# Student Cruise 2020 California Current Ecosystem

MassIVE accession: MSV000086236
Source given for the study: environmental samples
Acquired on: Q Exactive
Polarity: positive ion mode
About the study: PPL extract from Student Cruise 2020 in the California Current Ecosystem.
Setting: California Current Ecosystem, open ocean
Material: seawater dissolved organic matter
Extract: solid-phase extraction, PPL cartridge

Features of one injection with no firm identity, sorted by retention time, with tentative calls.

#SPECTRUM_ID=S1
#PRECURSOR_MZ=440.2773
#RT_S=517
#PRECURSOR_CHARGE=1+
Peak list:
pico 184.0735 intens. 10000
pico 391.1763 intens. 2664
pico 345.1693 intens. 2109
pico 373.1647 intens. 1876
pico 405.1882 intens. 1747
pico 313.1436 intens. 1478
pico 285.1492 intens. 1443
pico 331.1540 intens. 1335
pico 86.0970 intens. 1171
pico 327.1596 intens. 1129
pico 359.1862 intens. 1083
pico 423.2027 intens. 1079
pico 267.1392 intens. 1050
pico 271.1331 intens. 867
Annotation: Tentatively the lipid LPC 12:0 (C20H42NO7P, [M+H]+).

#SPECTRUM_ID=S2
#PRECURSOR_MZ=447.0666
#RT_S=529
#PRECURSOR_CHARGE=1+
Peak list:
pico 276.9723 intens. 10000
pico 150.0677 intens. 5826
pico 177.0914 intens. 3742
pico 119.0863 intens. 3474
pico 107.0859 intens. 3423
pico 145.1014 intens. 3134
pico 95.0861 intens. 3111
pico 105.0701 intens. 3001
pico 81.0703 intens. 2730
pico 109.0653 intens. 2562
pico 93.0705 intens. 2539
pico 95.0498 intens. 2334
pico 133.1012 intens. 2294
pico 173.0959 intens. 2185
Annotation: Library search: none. Ranked ion formulas (unconfirmed): C19H20BrN4O4+, score 0.17. By mass alone: 145.1014 C11H13+, 133.1012 C10H13+, 119.0863 C9H11+, 109.0653 C7H9O+, 107.0859 C8H11+, 105.0701 C8H9+, 95.0861 C7H11+, 95.0498 C6H7O+, 93.0705 C7H9+, 81.0703 C6H9+.

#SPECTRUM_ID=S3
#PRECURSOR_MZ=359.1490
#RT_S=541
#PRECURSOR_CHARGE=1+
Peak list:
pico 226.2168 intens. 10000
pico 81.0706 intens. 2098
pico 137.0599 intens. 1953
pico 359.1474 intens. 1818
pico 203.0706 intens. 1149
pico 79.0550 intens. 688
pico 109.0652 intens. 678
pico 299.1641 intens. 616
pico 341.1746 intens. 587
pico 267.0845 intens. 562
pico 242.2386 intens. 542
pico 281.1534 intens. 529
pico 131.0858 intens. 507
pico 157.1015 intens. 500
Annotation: Composition C20H23O6+; not identified further. Some main peaks are unassigned, so the spectrum may be mixed.
